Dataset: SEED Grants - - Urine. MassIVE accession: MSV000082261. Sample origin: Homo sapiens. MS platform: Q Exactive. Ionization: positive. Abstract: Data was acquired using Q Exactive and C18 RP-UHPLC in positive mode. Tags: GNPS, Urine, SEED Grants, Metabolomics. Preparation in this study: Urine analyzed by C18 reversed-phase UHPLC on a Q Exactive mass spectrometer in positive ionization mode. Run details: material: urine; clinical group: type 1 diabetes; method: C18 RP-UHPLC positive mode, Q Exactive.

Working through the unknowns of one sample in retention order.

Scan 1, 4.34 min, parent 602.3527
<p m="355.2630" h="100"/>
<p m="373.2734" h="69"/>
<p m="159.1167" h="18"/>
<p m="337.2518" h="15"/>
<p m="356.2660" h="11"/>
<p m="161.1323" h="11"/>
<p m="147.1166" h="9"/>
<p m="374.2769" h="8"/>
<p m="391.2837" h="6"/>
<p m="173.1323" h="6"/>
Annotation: Composition C30H52NO11+; not identified further.

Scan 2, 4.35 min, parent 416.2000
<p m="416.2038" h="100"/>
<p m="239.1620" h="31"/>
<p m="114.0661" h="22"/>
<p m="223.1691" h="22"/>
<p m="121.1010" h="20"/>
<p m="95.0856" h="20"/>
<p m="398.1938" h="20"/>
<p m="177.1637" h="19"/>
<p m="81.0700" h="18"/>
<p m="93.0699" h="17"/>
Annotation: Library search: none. Ranked ion formulas (unconfirmed): C22H30N3O3S+ 0.43. By mass alone: 121.1010 C9H13+, 114.0661 C4H8N3O+, 95.0856 C7H11+, 93.0699 C7H9+, 81.0700 C6H9+.

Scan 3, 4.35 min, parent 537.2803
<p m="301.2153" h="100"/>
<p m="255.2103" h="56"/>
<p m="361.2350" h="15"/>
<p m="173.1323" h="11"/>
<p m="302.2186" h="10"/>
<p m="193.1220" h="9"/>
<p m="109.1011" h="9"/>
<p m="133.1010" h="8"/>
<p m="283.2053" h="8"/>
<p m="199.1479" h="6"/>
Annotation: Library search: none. Ranked ion formulas (unconfirmed): C27H41N2O9+ 0.43. By mass alone: 173.1323 C13H17+, 133.1010 C10H13+, 109.1011 C8H13+.

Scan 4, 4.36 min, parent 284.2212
<p m="224.2008" h="100"/> (C14H26NO+)
<p m="284.2210" h="88"/> (C16H30NO3+ (precursor))
<p m="209.1534" h="34"/> (C13H21O2+)
<p m="93.0698" h="25"/> (C7H9+)
<p m="81.0699" h="24"/> (C6H9+)
<p m="95.0854" h="22"/> (C7H11+)
<p m="74.0602" h="22"/> (C3H8NO+)
<p m="107.0854" h="21"/> (C8H11+)
<p m="163.1479" h="20"/> (C12H19+)
<p m="149.1325" h="19"/> (C11H17+)
Annotation: Best ion formula, uncertain: C16H30NO3+. Another ion of the same compound would help confirm this.

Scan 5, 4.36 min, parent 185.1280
<p m="126.0912" h="100"/> (C7H12NO+)
<p m="84.9597" h="35"/>
<p m="125.1071" h="25"/> (C7H13N2+)
<p m="142.1589" h="20"/>
<p m="185.1284" h="19"/> (C9H17N2O2+ (precursor))
<p m="163.0025" h="17"/>
<p m="135.0075" h="14"/>
<p m="143.1178" h="13"/> (C7H15N2O+)
<p m="138.0548" h="11"/>
<p m="98.0599" h="10"/> (C5H8NO+)
Annotation: C9H17N2O2+; most likely C9H16N2O2 as [M+H]+. No structure assigned.
Candidates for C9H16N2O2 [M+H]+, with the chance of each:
- N-[3-(2-oxopyrrolidin-1-yl)propyl]acetamide, CC(=O)NCCCN1CCCC1=O 46%
- something else 54%

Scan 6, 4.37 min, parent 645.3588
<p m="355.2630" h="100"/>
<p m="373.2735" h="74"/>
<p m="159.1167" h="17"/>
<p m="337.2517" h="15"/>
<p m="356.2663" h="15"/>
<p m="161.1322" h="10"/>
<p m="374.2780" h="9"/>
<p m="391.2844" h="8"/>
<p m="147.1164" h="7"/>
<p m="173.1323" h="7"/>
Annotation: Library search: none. Ranked ion formulas (unconfirmed): C31H53N2O12+ 0.14. By mass alone: 173.1323 C13H17+, 161.1322 C12H17+, 159.1167 C12H15+, 147.1164 C11H15+.

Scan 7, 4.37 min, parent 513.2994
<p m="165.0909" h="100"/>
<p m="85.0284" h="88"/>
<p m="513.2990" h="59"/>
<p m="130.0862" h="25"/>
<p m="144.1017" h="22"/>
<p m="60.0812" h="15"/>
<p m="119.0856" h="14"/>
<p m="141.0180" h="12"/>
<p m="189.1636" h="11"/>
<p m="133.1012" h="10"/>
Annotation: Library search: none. Ranked ion formulas (unconfirmed): C22H45N2O11+ 0.17. By mass alone: 144.1017 C7H14NO2+, 133.1012 C10H13+, 130.0862 C6H12NO2+, 119.0856 C9H11+, 85.0284 C4H5O2+, 60.0812 C3H10N+.

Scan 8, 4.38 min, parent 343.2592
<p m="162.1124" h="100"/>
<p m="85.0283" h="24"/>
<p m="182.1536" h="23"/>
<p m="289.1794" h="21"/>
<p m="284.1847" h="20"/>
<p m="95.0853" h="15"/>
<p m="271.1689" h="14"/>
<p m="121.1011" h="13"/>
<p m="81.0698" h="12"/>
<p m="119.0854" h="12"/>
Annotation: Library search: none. Ranked ion formulas (unconfirmed): C18H35N2O4+ 0.29. By mass alone: 162.1124 C7H16NO3+, 121.1011 C9H13+, 119.0854 C9H11+, 95.0853 C7H11+, 85.0283 C4H5O2+, 81.0698 C6H9+.

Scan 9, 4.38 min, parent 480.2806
<p m="251.2001" h="100"/> (C16H27O2+)
<p m="81.0699" h="51"/> (C6H9+)
<p m="269.2104" h="49"/> (C16H29O3+)
<p m="233.1897" h="45"/> (C16H25O+)
<p m="205.1949" h="43"/> (C15H25+)
<p m="95.0854" h="42"/> (C7H11+)
<p m="109.1011" h="40"/> (C8H13+)
<p m="135.1166" h="40"/> (C10H15+)
<p m="121.1010" h="40"/> (C9H13+)
<p m="207.1742" h="35"/> (C14H23O+)
Annotation: C22H42NO10+; most likely C22H38O10 as [M+NH4]+. No structure assigned.

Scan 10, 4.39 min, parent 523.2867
<p m="251.2002" h="100"/> (C16H27O2+)
<p m="81.0700" h="47"/> (C6H9+)
<p m="233.1897" h="46"/> (C16H25O+)
<p m="269.2106" h="43"/> (C16H29O3+)
<p m="205.1949" h="43"/> (C15H25+)
<p m="135.1167" h="39"/> (C10H15+)
<p m="121.1011" h="37"/> (C9H13+)
<p m="95.0854" h="37"/> (C7H11+)
<p m="109.1011" h="36"/> (C8H13+)
<p m="123.1167" h="34"/> (C9H15+)
Annotation: C23H43N2O11+; most likely C23H39NO11 as [M+NH4]+. No structure assigned.

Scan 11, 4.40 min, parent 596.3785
<p m="138.0548" h="100"/> (C7H8NO2+)
<p m="204.0865" h="89"/> (C8H14NO5+)
<p m="126.0548" h="50"/> (C6H8NO2+)
<p m="168.0654" h="39"/> (C8H10NO3+)
<p m="186.0759" h="39"/> (C8H12NO4+)
<p m="144.0654" h="20"/> (C6H10NO3+)
<p m="84.0444" h="12"/> (C4H6NO+)
<p m="357.2786" h="5"/> (C24H37O2+)
<p m="98.0599" h="5"/> (C5H8NO+)
<p m="222.0970" h="4"/>
Annotation: Tentatively CC(=O)NC1C(OC2CC3C4CCC(C(C)CCC(=O)O)C4(C)CCC3C3(C)CCC(O)CC23)OC(CO)C(O)C1O or a related isomer (C32H53NO9, [M+H]+). Likely class: Steroids and steroid derivatives.
Candidates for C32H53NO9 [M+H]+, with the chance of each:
- CC(=O)NC1C(OC2CC3C4CCC(C(C)CCC(=O)O)C4(C)CCC3C3(C)CCC(O)CC23)OC(CO)C(O)C1O 11%
- CC(=O)NC1C(OC2CCC3(C)C(C2)CC(O)C2C3CCC3(C)C(C(C)CCC(=O)O)CCC23)OC(CO)C(O)C1O 8%
- CC(=O)NC1C(OC2CC3CC(O)CCC3(C)C3CCC4(C)C(C(C)CCC(=O)O)CCC4C23)OC(CO)C(O)C1O 5%
- CC(=O)NC1C(OC2CCC3(C)C(CCC4C3CC(O)C3(C)C(C(C)CCC(=O)O)CCC43)C2)OC(CO)C(O)C1O 5%
- CC(=O)NC1C(OC2CCC3(C)C(C2)C(O)CC2C4CCC(C(C)CCC(=O)O)C4(C)CCC23)OC(CO)C(O)C1O 4%
- something else 67%

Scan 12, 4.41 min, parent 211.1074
<p m="211.1076" h="100"/> (C10H15N2O3+ (precursor))
<p m="70.0653" h="24"/> (C4H8N+)
<p m="86.0600" h="16"/> (C4H8NO+)
<p m="114.0548" h="7"/> (C5H8NO2+)
<p m="98.0599" h="6"/> (C5H8NO+)
<p m="151.1116" h="3"/>
<p m="194.0928" h="2"/>
<p m="111.0439" h="2"/> (C6H7O2+)
<p m="81.0699" h="1"/> (C6H9+)
<p m="147.1169" h="1"/>
Annotation: Tentatively Cyclic-Pro-hyp, O=C1C2CC(O)CN2C(=O)C2CCCN12 or a related isomer (C10H14N2O3, [M+H]+). Likely class: Carboxylic acids and derivatives.
Candidates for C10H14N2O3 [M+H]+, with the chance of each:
- Cyclic-Pro-hyp, O=C1C2CC(O)CN2C(=O)C2CCCN12 59%
- something else 41%

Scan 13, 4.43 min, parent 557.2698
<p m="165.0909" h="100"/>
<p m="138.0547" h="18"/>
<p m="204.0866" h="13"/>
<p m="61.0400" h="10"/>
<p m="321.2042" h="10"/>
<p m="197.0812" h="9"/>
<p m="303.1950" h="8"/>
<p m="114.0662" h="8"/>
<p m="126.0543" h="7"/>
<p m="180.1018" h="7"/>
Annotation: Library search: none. Ranked ion formulas (unconfirmed): C26H41N2O11+ 0.26. By mass alone: 114.0662 C4H8N3O+.

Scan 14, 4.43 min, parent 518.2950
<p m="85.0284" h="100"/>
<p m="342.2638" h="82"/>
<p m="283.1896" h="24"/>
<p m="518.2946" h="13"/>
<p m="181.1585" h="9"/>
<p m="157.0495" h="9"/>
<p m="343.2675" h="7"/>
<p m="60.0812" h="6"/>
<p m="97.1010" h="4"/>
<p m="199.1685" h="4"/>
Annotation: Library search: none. Ranked ion formulas (unconfirmed): C25H44NO10+ 0.78. Under C25H44NO10+: fragment formulas: 342.2638 C19H36NO4+, 283.1896 C16H27O4+, 199.1685 C12H23O2+, 181.1585 C12H21O+, 157.0495 C7H9O4+, 97.1010 C7H13+, 85.0284 C4H5O2+. Losses from the precursor: C6H8O6 to 342.2638.

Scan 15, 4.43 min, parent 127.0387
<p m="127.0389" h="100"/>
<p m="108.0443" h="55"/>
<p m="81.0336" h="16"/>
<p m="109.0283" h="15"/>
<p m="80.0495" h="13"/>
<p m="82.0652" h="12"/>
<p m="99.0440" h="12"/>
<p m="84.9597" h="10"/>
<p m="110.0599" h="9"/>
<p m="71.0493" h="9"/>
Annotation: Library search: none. No confident formula. Losses from the precursor: H2O to 109.0283, CO to 99.0440, CH2O2 to 81.0336. By mass alone: 109.0283 C6H5O2+, 99.0440 C5H7O2+, 81.0336 C5H5O+, 71.0493 C4H7O+.

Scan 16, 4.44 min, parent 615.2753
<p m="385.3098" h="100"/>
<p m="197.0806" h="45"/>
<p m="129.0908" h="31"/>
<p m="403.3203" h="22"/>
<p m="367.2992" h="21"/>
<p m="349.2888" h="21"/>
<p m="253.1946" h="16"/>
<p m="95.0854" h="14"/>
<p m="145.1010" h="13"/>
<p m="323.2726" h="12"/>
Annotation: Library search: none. Ranked ion formulas (unconfirmed): C28H43N2O13+ 0.47. By mass alone: 145.1010 C11H13+, 95.0854 C7H11+.

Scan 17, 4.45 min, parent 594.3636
<p m="126.0548" h="100"/> (C6H8NO2+)
<p m="204.0865" h="95"/> (C8H14NO5+)
<p m="138.0548" h="52"/> (C7H8NO2+)
<p m="84.0444" h="26"/> (C4H6NO+)
<p m="168.0655" h="20"/> (C8H10NO3+)
<p m="186.0758" h="19"/> (C8H12NO4+)
<p m="144.0657" h="9"/> (C6H10NO3+)
<p m="355.2639" h="5"/> (C24H35O2+)
<p m="418.2909" h="4"/>
<p m="159.1166" h="4"/> (C12H15+)
Annotation: Tentatively CC(=O)NC1C(OC2C=C3CC(O)CCC3(C)C3CCC4(C)C(C(C)CCC(=O)O)CCC4C23)OC(CO)C(O)C1O or a related isomer (C32H51NO9, [M+H]+). Likely class: Steroids and steroid derivatives.
Candidates, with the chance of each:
- CC(=O)NC1C(OC2C=C3CC(O)CCC3(C)C3CCC4(C)C(C(C)CCC(=O)O)CCC4C23)OC(CO)C(O)C1O as [M+H]+ 34%
- CC(=O)NC1C(OC2CCC3(C)C(C2)C(O)C(O)C2C4CCC(C(C)CCC(=O)O)C4(C)CCC23)OC(CO)C(O)C1O as [M+H-H2O]+ 8%
- something else 58%

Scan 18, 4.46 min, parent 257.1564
<p m="69.0701" h="100"/> (C5H9+)
<p m="169.1044" h="96"/> (C10H17S+)
<p m="95.0855" h="78"/> (C7H11+)
<p m="81.0700" h="65"/> (C6H9+)
<p m="161.1324" h="33"/> (C12H17+)
<p m="127.0210" h="31"/> (C6H7OS+)
<p m="137.1324" h="25"/> (C10H17+)
<p m="119.0854" h="25"/> (C9H11+)
<p m="55.0547" h="24"/> (C4H7+)
<p m="85.0107" h="24"/> (C4H5S+)
Annotation: Best ion formula, uncertain: C14H25O2S+.

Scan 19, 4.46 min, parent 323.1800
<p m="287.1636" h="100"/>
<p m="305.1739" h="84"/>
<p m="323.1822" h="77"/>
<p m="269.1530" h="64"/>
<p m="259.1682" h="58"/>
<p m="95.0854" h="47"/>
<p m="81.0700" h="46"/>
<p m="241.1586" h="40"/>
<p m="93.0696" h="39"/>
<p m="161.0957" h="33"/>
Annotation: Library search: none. No confident formula. By mass alone: 95.0854 C7H11+, 93.0696 C7H9+, 81.0700 C6H9+.

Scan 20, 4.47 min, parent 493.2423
<p m="317.2103" h="100"/> (C20H29O3+)
<p m="121.1011" h="69"/> (C9H13+)
<p m="203.1793" h="66"/> (C15H23+)
<p m="299.1998" h="51"/> (C20H27O2+)
<p m="189.1637" h="44"/> (C14H21+)
<p m="133.1010" h="44"/> (C10H13+)
<p m="119.0854" h="43"/> (C9H11+)
<p m="107.0854" h="41"/> (C8H11+)
<p m="95.0855" h="41"/> (C7H11+)
<p m="149.1325" h="40"/> (C11H17+)
Annotation: Best ion formula, uncertain: C26H37O9+.

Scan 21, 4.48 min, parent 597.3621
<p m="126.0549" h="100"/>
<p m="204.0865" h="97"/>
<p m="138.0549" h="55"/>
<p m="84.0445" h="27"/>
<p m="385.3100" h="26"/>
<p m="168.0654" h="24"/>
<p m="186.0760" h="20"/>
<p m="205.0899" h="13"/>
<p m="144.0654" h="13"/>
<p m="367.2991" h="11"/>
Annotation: Best ion formula, uncertain: C32H53O10+. Some main peaks are unassigned, so the spectrum may be mixed.

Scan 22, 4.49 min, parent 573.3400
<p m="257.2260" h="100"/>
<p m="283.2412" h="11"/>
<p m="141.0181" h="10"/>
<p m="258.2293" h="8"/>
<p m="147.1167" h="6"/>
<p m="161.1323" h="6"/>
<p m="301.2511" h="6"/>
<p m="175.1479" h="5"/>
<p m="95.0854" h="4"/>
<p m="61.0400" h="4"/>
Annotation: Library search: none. No confident formula. By mass alone: 161.1323 C12H17+, 147.1167 C11H15+.

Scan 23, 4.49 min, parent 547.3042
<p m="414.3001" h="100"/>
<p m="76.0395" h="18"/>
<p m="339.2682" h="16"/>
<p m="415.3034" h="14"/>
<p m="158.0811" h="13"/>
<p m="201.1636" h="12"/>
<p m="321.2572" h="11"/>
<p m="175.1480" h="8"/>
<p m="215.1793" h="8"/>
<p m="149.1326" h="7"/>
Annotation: Composition C26H47N2O8S+; not identified further.

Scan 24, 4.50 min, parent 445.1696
<p m="209.1171" h="100"/> (C12H17O3+)
<p m="251.1274" h="36"/> (C14H19O4+)
<p m="269.1377" h="11"/> (C14H21O5+)
<p m="210.1203" h="6"/>
<p m="81.0699" h="3"/>
<p m="252.1307" h="3"/>
<p m="119.0855" h="3"/>
<p m="251.1989" h="2"/>
<p m="83.0855" h="2"/>
Annotation: C20H29O11+; most likely C20H28O11 as [M+H]+. No structure assigned.
Candidates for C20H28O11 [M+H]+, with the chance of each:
- CCCCCc1oc(CCC(=O)OC2OC(C(=O)O)C(O)C(O)C2O)c(C(=O)O)c1C (in silico) 11%
- something else 89%

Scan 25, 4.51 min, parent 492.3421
<p m="414.3001" h="100"/> (C26H40NO3+)
<p m="76.0395" h="33"/> (C2H6NO2+)
<p m="317.2095" h="31"/>
<p m="339.2678" h="26"/> (C24H35O+)
<p m="61.0400" h="23"/>
<p m="321.2581" h="22"/> (C24H33+)
<p m="158.0811" h="21"/> (C7H12NO3+)
<p m="175.1481" h="20"/> (C13H19+)
<p m="95.0855" h="19"/> (C7H11+)
<p m="107.0855" h="18"/> (C8H11+)
Annotation: C27H46N3O5+; most likely C27H45N3O5 as [M+H]+. No structure assigned.
Candidates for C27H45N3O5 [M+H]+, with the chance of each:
- CC(CCC(=O)NCC(=O)O)C1CCC2C3C(O)CC4CC(NC(N)=O)CCC4(C)C3CCC12C (in silico) 15%
- something else 85%

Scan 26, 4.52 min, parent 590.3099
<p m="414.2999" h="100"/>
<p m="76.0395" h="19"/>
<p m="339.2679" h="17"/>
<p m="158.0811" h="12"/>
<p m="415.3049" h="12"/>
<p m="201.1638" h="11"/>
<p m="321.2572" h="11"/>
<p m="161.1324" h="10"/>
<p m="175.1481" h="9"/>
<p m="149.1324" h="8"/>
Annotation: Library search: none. Ranked ion formulas (unconfirmed): C27H48N3O9S+ 0.26; C28H49NO10P+ 0.15. By mass alone: 161.1324 C12H17+, 158.0811 C7H12NO3+, 149.1324 C11H17+, 76.0395 C2H6NO2+.

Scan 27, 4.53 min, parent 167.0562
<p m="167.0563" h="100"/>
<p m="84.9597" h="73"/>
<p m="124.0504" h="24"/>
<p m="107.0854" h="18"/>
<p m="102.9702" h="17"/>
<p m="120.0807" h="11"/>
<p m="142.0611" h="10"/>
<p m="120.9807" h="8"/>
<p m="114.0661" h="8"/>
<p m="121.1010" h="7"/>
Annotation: C6H7N4O2+; most likely C6H6N4O2 as [M+H]+. No structure assigned.

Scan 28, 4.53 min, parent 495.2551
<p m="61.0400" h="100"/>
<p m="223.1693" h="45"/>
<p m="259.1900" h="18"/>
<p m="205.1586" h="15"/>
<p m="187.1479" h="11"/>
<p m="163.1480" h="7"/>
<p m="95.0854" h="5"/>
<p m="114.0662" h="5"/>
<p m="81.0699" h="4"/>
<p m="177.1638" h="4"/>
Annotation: Best ion formula, uncertain: C26H39O9+. A better scan would help confirm this. Some main peaks are unassigned, so the spectrum may be mixed.

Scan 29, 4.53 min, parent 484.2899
<p m="255.2103" h="100"/> (C19H27+)
<p m="273.2206" h="55"/> (C19H29O+)
<p m="141.0180" h="24"/> (C6H5O4+)
<p m="291.2308" h="15"/> (C19H31O2+)
<p m="215.1793" h="12"/> (C16H23+)
<p m="256.2135" h="10"/>
<p m="145.1010" h="9"/> (C11H13+)
<p m="199.1478" h="9"/> (C15H19+)
<p m="173.1323" h="8"/> (C13H17+)
<p m="159.1167" h="7"/> (C12H15+)
Annotation: Likely Androsterone glucuronide, CC12CCC3C(CCC4CC(OC5OC(C(=O)O)C(O)C(O)C5O)CCC43C)C1CCC2=O or a close isomer (C25H38O8, [M+NH4]+). Likely class: Steroids and steroid derivatives.
Candidates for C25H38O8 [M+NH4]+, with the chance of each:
- Androsterone glucuronide, CC12CCC3C(CCC4CC(OC5OC(C(=O)O)C(O)C(O)C5O)CCC43C)C1CCC2=O 75%
- 5alpha-dihydrotestosterone 17-O-(beta-glucuronate), CC12CCC(=O)CC1CCC1C2CCC2(C)C(OC3OC(C(=O)O)C(O)C(O)C3O)CCC12 5%
- something else 20%

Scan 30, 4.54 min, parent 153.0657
<p m="153.0658" h="100"/> (C7H9N2O2+ (precursor))
<p m="136.0392" h="4"/> (C7H6NO2+)
<p m="110.0599" h="4"/> (C6H8NO+)
<p m="77.0129" h="4"/> (C4HN2+)
<p m="126.0548" h="3"/> (C6H8NO2+)
<p m="93.0697" h="2"/>
<p m="89.0231" h="1"/>
<p m="86.0181" h="1"/>
<p m="107.0160" h="1"/>
<p m="68.0077" h="1"/>
Annotation: Likely N1-Methyl-2-pyridone-5-carboxamide, Cn1cc(C(N)=O)ccc1=O (C7H8N2O2, [M+H]+).
Candidates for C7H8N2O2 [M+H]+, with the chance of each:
- N1-Methyl-2-pyridone-5-carboxamide, Cn1cc(C(N)=O)ccc1=O 84%
- something else 16%
